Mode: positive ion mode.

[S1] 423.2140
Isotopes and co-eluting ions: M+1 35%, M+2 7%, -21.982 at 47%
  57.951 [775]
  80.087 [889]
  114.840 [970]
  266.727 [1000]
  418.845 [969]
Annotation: Composition C24H32NaO5+; not identified further. Another ion of the same compound would help confirm this. Much of the strong signal is not assigned to this ion. Retention time: 4.0 min.

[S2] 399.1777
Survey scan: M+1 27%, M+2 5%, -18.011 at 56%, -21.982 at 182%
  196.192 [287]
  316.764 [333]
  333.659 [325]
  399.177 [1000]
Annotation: Composition C21H28NaO6+; not identified further. Another ion of the same compound would help confirm this. Retention time: 3.9 min.

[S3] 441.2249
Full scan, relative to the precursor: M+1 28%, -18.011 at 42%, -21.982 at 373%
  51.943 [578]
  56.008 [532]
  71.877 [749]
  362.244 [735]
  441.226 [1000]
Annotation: Tentative composition C24H34NaO6+. Much of the strong signal is not assigned to this ion. Retention time: 4.0 min.

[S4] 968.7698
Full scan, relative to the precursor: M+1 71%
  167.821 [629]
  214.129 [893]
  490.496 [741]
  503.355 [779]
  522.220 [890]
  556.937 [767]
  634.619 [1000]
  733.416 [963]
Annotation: Tentative composition C63H102NO6+. This scan alone may not settle the call. Much of the strong signal is not assigned to this ion. Retention time: 3.7 min.

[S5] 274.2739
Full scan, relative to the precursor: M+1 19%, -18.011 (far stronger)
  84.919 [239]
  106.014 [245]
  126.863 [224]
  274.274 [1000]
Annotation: Tentative composition C16H36NO2+. Retention time: 3.9 min.

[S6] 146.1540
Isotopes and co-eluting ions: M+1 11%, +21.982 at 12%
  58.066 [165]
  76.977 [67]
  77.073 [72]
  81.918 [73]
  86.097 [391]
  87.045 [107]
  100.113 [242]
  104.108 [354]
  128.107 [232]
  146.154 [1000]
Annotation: Ion C8H20NO+, likely [M+H]+ of C8H19NO; structure open. Class: Organonitrogen compounds. Confidence 0.87. Retention time: 4.1 min.
Peaks: 146.154 = precursor; 104.108 = C5H14NO+ loss of C3H6; 100.113 = C6H14N+ loss of C2H6O; 86.097 = C5H12N+ loss of C3H8O; 58.066 = C3H8N+ loss of C5H12O
Chance of each structure for C8H19NO [M+H]+: 31% N-ethyl-N-propylpropan-1-amine oxide, CCC[N+]([O-])(CC)CCC; 6% CCCC[N+](C)([O-])CCC (in silico); 63% none of these

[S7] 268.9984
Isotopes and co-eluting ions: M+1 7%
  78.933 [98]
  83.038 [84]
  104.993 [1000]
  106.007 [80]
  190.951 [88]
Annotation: Reads as salt cluster ion (C6H9O6Na4+). This scan alone may not settle the call. Confidence 0.95. Retention time: 3.9 min.

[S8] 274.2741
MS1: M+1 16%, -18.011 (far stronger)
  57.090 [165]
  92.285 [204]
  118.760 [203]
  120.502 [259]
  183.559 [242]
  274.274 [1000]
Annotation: Tentative composition C16H36NO2+. This scan alone may not settle the call. Much of the strong signal is not assigned to this ion. Retention time: 4.1 min.

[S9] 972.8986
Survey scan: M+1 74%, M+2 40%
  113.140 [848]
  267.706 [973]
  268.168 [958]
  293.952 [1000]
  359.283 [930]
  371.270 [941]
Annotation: Tentative composition C62H118NO6+. This scan alone may not settle the call. Retention time: 3.8 min.

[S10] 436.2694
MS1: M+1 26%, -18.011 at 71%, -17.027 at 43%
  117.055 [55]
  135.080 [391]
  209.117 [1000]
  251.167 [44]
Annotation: Likely CC(C)OCC(O)COc1ccc(C(C)(C)c2ccc(OCC(O)CO)cc2)cc1 (C24H34O6, [M+NH4]+). Confidence 0.78. Retention time: 3.9 min.
Peaks: 209.117 = C12H17O3+; 135.080 = C9H11O+; 117.055 = C5H9O3+
Chance of each structure for C24H34O6 [M+NH4]+: 78% CC(C)OCC(O)COc1ccc(C(C)(C)c2ccc(OCC(O)CO)cc2)cc1; 22% none of these

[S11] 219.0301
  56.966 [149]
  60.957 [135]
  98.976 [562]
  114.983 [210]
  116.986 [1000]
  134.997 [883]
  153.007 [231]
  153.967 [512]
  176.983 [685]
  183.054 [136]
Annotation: Likely inorganic or metal-containing ion. Confidence 0.80. The spectrum may be mixed. Retention time: 3.9 min.

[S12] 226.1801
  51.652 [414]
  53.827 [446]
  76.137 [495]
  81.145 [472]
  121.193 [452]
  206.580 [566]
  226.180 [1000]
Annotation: Tentative composition C13H24NO2+. This scan alone may not settle the call. Much of the strong signal is not assigned to this ion. The spectrum may be mixed. Retention time: 3.8 min.

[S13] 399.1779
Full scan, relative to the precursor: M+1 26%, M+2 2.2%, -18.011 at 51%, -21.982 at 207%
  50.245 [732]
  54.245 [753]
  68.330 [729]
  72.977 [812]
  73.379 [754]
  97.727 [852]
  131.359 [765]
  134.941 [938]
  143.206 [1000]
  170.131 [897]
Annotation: Tentative composition C21H28NaO6+. Another ion of the same compound would help confirm this. Much of the strong signal is not assigned to this ion. Retention time: 4.1 min.

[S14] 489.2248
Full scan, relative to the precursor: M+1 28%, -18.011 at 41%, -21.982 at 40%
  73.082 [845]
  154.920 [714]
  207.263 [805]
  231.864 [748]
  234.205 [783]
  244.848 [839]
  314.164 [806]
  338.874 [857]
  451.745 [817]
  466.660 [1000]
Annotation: Composition C28H34NaO6+; not identified further. Another ion of the same compound would help confirm this. Much of the strong signal is not assigned to this ion. Retention time: 4.0 min.

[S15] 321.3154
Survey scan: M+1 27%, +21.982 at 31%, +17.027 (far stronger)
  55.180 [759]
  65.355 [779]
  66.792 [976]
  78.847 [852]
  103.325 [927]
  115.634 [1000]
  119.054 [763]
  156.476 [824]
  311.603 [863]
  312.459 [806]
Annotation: Composition C22H41O+; not identified further. Another ion of the same compound would help confirm this. Much of the strong signal is not assigned to this ion. Retention time: 4.1 min.

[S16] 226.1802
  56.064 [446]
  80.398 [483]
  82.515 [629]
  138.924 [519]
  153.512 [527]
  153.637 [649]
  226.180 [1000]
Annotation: Tentative composition C13H24NO2+. This scan alone may not settle the call. Much of the strong signal is not assigned to this ion. The spectrum may be mixed. Retention time: 4.1 min.

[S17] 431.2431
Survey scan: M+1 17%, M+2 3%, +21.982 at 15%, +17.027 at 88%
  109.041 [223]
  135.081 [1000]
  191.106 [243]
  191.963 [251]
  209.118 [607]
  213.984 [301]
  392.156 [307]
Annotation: Tentative composition C25H35O6+. This scan alone may not settle the call. Confidence 0.87. Retention time: 3.7 min.
Peaks: 209.118 = C12H17O3+; 135.081 = C9H11O+

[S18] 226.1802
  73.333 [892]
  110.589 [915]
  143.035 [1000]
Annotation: Tentative composition C13H24NO2+. This scan alone may not settle the call. Much of the strong signal is not assigned to this ion. The spectrum may be mixed. Retention time: 3.9 min.

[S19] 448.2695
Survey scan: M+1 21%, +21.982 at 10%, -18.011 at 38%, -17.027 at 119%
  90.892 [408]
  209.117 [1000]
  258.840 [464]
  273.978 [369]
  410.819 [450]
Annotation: Tentative composition C25H38NO6+. Much of the strong signal is not assigned to this ion. Retention time: 3.7 min.

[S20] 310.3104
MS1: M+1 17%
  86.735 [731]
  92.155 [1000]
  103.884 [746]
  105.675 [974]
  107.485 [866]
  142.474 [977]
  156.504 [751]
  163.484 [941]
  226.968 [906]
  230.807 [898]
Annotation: Tentative composition C20H40NO+. Much of the strong signal is not assigned to this ion. Retention time: 3.9 min.

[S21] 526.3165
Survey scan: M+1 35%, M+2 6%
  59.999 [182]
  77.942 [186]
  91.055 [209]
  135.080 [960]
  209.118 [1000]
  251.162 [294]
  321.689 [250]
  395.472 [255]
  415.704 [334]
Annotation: Ion C31H44NO6+, likely [M+NH4]+ of C31H40O6; structure open. Class: Benzene and substituted derivatives. Confidence 0.86. Retention time: 3.8 min.
Peaks: 209.118 = C12H17O3+; 135.080 = C9H11O+; 91.055 = C7H7+
Chance of each structure for C31H40O6 [M+NH4]+: 21% CC(C)OCC(O)COc1ccc(C(C)(C)c2ccc(OCC(O)COCc3ccccc3)cc2)cc1 (in silico); 79% none of these

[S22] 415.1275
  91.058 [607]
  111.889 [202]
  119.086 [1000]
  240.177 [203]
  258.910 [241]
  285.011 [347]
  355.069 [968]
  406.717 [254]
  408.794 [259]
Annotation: Likely siloxane background ion. Confidence 0.95. The spectrum may be mixed. Retention time: 4.1 min.

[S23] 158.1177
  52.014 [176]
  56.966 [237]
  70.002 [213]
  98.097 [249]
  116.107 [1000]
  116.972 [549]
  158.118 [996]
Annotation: Tentative composition C8H16NO2+. Confidence 0.88. The spectrum may be mixed. Retention time: 3.8 min.
Peaks: 158.118 = precursor; 116.107 = C6H14NO+ loss of C2H2O; 98.097 = C6H12N+ loss of C2H4O2
Chance of each structure for C8H15NO2 [M+H]+: 5% N-(1-hydroxy-3-methylpent-2-en-2-yl)acetamide, CCC(C)=C(CO)NC(C)=O; 3% (1-methylpiperidin-4-yl) acetate, CC(=O)OC1CCN(C)CC1; 3% CCC(COC(C)=O)N1CC1 (in silico); 89% none of these

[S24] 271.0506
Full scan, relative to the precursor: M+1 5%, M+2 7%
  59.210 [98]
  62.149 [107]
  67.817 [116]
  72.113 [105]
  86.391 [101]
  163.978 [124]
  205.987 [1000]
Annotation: Likely inorganic or metal-containing ion. This scan alone may not settle the call. Confidence 0.78. Retention time: 4.0 min.

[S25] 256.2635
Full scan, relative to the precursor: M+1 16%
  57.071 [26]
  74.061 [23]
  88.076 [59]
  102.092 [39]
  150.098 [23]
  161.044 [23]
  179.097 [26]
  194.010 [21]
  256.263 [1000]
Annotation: Tentatively Palmitamide, CCCCCCCCCCCCCCCC(N)=O or a related isomer (C16H33NO, [M+H]+). Confidence 0.61. Retention time: 3.7 min.
Peaks: 256.263 = precursor; 102.092 = C5H12NO+; 88.076 = C4H10NO+; 74.061 = C3H8NO+; 57.071 = C4H9+
Chance of each structure for C16H33NO [M+H]+: 61% Palmitamide, CCCCCCCCCCCCCCCC(N)=O; 39% none of these

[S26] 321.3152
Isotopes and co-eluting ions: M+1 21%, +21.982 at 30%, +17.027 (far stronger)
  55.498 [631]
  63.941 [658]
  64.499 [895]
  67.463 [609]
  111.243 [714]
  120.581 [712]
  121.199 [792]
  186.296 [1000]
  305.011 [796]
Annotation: Composition C22H41O+; not identified further. Another ion of the same compound would help confirm this. Much of the strong signal is not assigned to this ion. Retention time: 3.9 min.

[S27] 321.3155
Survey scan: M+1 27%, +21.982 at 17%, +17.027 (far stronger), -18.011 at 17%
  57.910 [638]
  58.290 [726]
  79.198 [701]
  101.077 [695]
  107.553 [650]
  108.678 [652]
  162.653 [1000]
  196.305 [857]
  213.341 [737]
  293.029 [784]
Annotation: Composition C22H41O+; not identified further. Another ion of the same compound would help confirm this. Much of the strong signal is not assigned to this ion. Retention time: 3.8 min.

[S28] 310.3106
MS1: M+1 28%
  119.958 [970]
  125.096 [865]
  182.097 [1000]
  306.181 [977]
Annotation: Tentative composition C20H40NO+. This scan alone may not settle the call. Much of the strong signal is not assigned to this ion. Retention time: 4.1 min.

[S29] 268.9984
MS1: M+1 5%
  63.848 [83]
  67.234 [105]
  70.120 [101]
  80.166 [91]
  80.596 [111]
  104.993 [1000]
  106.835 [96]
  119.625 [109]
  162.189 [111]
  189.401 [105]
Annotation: Reads as salt cluster ion (C6H9O6Na4+). This scan alone may not settle the call. Confidence 0.95. Retention time: 4.0 min.

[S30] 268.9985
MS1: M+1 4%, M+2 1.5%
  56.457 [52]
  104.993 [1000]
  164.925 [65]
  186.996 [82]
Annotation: Reads as salt cluster ion (C6H9O6Na4+). This scan alone may not settle the call. Confidence 0.95. Retention time: 3.7 min.

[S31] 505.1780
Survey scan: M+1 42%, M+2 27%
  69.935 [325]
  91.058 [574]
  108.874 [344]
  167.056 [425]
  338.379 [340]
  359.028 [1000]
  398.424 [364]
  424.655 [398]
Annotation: Likely siloxane background ion. This scan alone may not settle the call. Confidence 0.93. Retention time: 4.1 min.

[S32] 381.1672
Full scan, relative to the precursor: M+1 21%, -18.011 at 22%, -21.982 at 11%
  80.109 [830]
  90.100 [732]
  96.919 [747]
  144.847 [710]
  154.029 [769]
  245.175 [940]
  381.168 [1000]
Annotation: Composition C21H26NaO5+; not identified further. Another ion of the same compound would help confirm this. Much of the strong signal is not assigned to this ion. Retention time: 4.0 min.

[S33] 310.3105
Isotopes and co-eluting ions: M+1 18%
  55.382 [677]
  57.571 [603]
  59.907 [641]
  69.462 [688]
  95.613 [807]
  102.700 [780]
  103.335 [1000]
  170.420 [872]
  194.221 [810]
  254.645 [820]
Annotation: Tentative composition C20H40NO+. This scan alone may not settle the call. Much of the strong signal is not assigned to this ion. Retention time: 3.7 min.

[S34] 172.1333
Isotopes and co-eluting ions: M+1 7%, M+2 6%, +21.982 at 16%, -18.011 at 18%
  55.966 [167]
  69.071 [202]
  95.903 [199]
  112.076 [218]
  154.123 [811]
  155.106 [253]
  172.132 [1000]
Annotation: Ion C9H18NO2+, likely [M+H]+ of C9H17NO2; structure open. Confidence 0.79. Retention time: 3.8 min.
Peaks: 172.132 = precursor; 154.123 = C9H16NO+ loss of H2O; 112.076 = C6H10NO+ loss of C3H8O; 69.071 = C5H9+

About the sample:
Sample origin: Homo sapiens
Acquired on: Thermo Scientific Q Exactive Orbitrap
Sample metadata: material: cerebrospinal fluid; clinical group: secondary progressive multiple sclerosis; method: lipidomics positive mode; treatment: intracerebroventricular transplantation of allogeneic neural stem cells; time: 1 month after transplantation; time group: FU1
Title: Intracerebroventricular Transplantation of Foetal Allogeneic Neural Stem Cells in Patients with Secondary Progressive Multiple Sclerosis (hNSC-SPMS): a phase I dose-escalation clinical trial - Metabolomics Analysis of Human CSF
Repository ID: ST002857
